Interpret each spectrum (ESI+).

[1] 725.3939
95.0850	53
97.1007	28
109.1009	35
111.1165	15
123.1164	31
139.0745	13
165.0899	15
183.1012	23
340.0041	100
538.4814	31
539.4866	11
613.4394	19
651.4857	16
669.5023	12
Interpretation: Low-mass fragments fit 123.1164 C9H15+, 111.1165 C8H15+, 109.1009 C8H13+, 97.1007 C7H13+, 95.0850 C7H11+. Retention 3833 s.

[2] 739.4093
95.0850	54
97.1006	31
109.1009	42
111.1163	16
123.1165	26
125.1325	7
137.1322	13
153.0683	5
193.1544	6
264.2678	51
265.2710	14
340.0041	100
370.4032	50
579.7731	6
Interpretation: Low-mass fragments fit 137.1322 C10H17+, 125.1325 C9H17+, 123.1165 C9H15+, 111.1163 C8H15+, 109.1009 C8H13+, 97.1006 C7H13+, 95.0850 C7H11+. Retention 3838 s.

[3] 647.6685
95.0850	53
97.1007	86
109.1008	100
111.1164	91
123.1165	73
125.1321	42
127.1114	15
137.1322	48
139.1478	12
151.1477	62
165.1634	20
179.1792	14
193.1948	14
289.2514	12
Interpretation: Low-mass fragments fit 165.1634 C12H21+, 151.1477 C11H19+, 139.1478 C10H19+, 137.1322 C10H17+, 127.1114 C8H15O+, 125.1321 C9H17+, 123.1165 C9H15+, 111.1164 C8H15+, 109.1008 C8H13+, 97.1007 C7H13+, 95.0850 C7H11+. Retention 3842 s.

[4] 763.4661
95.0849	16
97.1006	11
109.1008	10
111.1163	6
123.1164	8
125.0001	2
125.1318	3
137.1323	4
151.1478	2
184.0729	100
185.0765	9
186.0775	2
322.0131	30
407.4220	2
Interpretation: Low-mass fragments fit 123.1164 C9H15+, 111.1163 C8H15+, 109.1008 C8H13+, 97.1006 C7H13+, 95.0849 C7H11+. Retention 3845 s.

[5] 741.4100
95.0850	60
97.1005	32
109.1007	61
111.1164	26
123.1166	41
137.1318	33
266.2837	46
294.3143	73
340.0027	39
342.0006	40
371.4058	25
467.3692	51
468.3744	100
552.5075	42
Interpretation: Low-mass fragments fit 137.1318 C10H17+, 123.1166 C9H15+, 111.1164 C8H15+, 109.1007 C8H13+, 97.1005 C7H13+, 95.0850 C7H11+. Retention 3849 s.

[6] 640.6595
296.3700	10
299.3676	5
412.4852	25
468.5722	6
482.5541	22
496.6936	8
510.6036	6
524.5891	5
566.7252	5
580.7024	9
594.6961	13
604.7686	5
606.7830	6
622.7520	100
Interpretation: Likely inorganic or metal-containing ion. (p = 0.65). Retention 3856 s.

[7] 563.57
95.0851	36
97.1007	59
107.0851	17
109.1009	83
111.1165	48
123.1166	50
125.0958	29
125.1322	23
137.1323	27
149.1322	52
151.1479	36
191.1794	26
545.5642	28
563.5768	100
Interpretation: Low-mass fragments fit 151.1479 C11H19+, 149.1322 C11H17+, 137.1323 C10H17+, 125.1322 C9H17+, 125.0958 C8H13O+, 123.1166 C9H15+, 111.1165 C8H15+, 109.1009 C8H13+, 107.0851 C8H11+, 97.1007 C7H13+, 95.0851 C7H11+. Retention 3866 s.

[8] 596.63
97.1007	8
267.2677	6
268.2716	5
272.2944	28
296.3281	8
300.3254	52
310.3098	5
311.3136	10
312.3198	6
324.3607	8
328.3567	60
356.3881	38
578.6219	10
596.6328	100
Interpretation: Low-mass fragments fit 97.1007 C7H13+. Retention 3880 s.

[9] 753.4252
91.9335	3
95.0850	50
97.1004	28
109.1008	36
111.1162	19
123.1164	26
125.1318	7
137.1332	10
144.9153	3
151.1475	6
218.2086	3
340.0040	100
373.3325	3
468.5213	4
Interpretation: Low-mass fragments fit 151.1475 C11H19+, 125.1318 C9H17+, 123.1164 C9H15+, 111.1162 C8H15+, 109.1008 C8H13+, 97.1004 C7H13+, 95.0850 C7H11+. Retention 3893 s.

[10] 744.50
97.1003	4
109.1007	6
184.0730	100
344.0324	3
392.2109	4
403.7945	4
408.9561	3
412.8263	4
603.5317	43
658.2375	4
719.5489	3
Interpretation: Low-mass fragments fit 109.1007 C8H13+. Retention 3907 s.

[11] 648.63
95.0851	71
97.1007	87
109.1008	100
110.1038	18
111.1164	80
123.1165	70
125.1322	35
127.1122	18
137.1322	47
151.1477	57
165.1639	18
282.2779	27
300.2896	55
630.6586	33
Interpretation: Low-mass fragments fit 165.1639 C12H21+, 151.1477 C11H19+, 137.1322 C10H17+, 127.1122 C8H15O+, 125.1322 C9H17+, 123.1165 C9H15+, 111.1164 C8H15+, 109.1008 C8H13+, 97.1007 C7H13+, 95.0851 C7H11+. Retention 3908 s.

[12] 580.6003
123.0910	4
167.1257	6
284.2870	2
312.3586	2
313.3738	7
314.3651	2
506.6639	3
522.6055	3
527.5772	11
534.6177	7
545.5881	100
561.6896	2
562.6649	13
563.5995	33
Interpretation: No annotation. Retention 3917 s.

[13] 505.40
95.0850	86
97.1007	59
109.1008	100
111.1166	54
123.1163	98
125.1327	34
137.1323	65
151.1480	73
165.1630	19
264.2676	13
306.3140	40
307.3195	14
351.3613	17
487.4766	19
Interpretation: Low-mass fragments fit 165.1630 C12H21+, 151.1480 C11H19+, 137.1323 C10H17+, 125.1327 C9H17+, 123.1163 C9H15+, 111.1166 C8H15+, 109.1008 C8H13+, 97.1007 C7H13+, 95.0850 C7H11+. Retention 3917 s.

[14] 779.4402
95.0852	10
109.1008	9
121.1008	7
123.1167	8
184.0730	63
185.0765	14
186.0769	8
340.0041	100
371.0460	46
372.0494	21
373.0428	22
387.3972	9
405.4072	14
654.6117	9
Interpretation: Low-mass fragments fit 123.1167 C9H15+, 121.1008 C9H13+, 109.1008 C8H13+, 95.0852 C7H11+. Retention 3923 s.

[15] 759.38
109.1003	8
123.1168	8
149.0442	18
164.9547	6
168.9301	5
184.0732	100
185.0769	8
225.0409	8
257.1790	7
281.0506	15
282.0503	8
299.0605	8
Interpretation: Low-mass fragments fit 123.1168 C9H15+, 109.1003 C8H13+. Retention 3924 s.

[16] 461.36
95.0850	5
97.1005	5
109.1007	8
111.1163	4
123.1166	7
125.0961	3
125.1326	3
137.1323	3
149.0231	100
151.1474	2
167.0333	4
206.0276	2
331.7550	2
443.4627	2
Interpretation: Low-mass fragments fit 123.1166 C9H15+, 109.1007 C8H13+, 97.1005 C7H13+. Retention 3935 s.

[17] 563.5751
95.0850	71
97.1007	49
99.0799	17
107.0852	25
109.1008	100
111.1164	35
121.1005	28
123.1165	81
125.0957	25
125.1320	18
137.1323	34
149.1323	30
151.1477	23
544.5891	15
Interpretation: Low-mass fragments fit 151.1477 C11H19+, 149.1323 C11H17+, 137.1323 C10H17+, 125.1320 C9H17+, 125.0957 C8H13O+, 123.1165 C9H15+, 121.1005 C9H13+, 111.1164 C8H15+, 109.1008 C8H13+, 107.0852 C8H11+, 97.1007 C7H13+, 95.0850 C7H11+. Retention 3937 s.

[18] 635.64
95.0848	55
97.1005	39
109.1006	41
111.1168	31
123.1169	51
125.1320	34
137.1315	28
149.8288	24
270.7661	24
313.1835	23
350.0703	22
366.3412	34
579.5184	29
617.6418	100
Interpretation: Low-mass fragments fit 137.1315 C10H17+, 125.1320 C9H17+, 123.1169 C9H15+, 111.1168 C8H15+, 109.1006 C8H13+, 97.1005 C7H13+, 95.0848 C7H11+. Retention 3949 s.

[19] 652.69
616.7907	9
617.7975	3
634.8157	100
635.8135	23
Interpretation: Likely inorganic or metal-containing ion. (p = 0.65). Retention 3951 s.

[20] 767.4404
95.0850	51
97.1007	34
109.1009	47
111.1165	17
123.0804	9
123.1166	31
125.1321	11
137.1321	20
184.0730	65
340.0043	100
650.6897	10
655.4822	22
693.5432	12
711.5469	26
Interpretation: Low-mass fragments fit 137.1321 C10H17+, 125.1321 C9H17+, 123.1166 C9H15+, 123.0804 C8H11O+, 111.1165 C8H15+, 109.1009 C8H13+, 97.1007 C7H13+, 95.0850 C7H11+. Retention 3953 s.

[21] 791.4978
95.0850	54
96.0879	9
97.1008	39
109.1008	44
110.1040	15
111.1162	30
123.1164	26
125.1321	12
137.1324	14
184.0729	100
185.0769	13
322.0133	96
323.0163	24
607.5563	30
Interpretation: Low-mass fragments fit 137.1324 C10H17+, 125.1321 C9H17+, 123.1164 C9H15+, 111.1162 C8H15+, 109.1008 C8H13+, 97.1008 C7H13+, 95.0850 C7H11+. Retention 3960 s.

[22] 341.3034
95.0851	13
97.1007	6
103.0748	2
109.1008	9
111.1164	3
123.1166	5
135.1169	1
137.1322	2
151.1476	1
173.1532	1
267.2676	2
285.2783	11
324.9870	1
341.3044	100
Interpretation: Low-mass fragments fit 173.1532 C10H21O2+, 151.1476 C11H19+, 137.1322 C10H17+, 135.1169 C10H15+, 123.1166 C9H15+, 111.1164 C8H15+, 109.1008 C8H13+, 97.1007 C7H13+, 95.0851 C7H11+. Retention 3970 s.

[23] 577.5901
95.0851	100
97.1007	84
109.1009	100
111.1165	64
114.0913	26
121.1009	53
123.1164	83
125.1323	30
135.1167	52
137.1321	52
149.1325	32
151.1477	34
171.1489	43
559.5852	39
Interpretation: Low-mass fragments fit 171.1489 C9H19N2O+, 151.1477 C11H19+, 149.1325 C11H17+, 137.1321 C10H17+, 135.1167 C10H15+, 125.1323 C9H17+, 123.1164 C9H15+, 121.1009 C9H13+, 114.0913 C6H12NO+, 111.1165 C8H15+, 109.1009 C8H13+, 97.1007 C7H13+, 95.0851 C7H11+. Retention 3974 s.

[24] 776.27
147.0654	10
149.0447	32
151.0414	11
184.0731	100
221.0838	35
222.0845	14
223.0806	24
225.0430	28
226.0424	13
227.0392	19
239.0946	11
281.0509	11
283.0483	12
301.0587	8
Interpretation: Likely siloxane background ion. A better scan would help confirm this. (p = 0.93). Retention 3975 s.

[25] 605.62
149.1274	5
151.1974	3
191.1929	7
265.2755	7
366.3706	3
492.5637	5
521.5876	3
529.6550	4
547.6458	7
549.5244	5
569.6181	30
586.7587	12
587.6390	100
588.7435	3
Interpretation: Likely inorganic or metal-containing ion. (p = 0.65). Retention 3979 s.

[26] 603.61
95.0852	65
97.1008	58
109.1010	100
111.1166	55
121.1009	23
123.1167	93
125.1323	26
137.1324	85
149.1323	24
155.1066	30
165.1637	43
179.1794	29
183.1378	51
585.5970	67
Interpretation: Low-mass fragments fit 165.1637 C12H21+, 155.1066 C9H15O2+, 149.1323 C11H17+, 137.1324 C10H17+, 125.1323 C9H17+, 123.1167 C9H15+, 121.1009 C9H13+, 111.1166 C8H15+, 109.1010 C8H13+, 97.1008 C7H13+, 95.0852 C7H11+. Retention 3979 s.

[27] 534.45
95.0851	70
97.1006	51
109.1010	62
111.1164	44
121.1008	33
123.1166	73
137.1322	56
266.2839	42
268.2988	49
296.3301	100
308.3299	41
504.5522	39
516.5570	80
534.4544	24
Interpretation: Low-mass fragments fit 137.1322 C10H17+, 123.1166 C9H15+, 121.1008 C9H13+, 111.1164 C8H15+, 109.1010 C8H13+, 97.1006 C7H13+, 95.0851 C7H11+. Retention 3981 s.

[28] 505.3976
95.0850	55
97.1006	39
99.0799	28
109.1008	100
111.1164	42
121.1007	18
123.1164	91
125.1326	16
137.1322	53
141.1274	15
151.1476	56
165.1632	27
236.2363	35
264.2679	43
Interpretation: Low-mass fragments fit 165.1632 C12H21+, 151.1476 C11H19+, 141.1274 C9H17O+, 137.1322 C10H17+, 125.1326 C9H17+, 123.1164 C9H15+, 121.1007 C9H13+, 111.1164 C8H15+, 109.1008 C8H13+, 97.1006 C7H13+, 95.0850 C7H11+. Retention 3984 s.

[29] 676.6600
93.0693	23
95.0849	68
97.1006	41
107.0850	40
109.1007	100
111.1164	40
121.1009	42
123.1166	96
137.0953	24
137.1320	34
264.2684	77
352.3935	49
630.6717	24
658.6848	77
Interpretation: Low-mass fragments fit 137.1320 C10H17+, 123.1166 C9H15+, 121.1009 C9H13+, 111.1164 C8H15+, 109.1007 C8H13+, 107.0850 C8H11+, 97.1006 C7H13+, 95.0849 C7H11+, 93.0693 C7H9+. Retention 3991 s.

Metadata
Organism: Homo sapiens
Mass spectrometer: LTQ Orbitrap Velos
Study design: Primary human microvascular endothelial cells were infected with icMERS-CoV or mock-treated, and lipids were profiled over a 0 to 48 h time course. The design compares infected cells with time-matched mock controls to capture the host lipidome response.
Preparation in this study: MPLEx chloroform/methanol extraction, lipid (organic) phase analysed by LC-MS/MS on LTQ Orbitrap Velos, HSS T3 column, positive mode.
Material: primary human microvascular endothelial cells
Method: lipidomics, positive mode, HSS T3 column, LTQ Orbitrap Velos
Time: 24 h
Extract: MPLEx chloroform phase (lipids)
Treatment: mock infection
Study: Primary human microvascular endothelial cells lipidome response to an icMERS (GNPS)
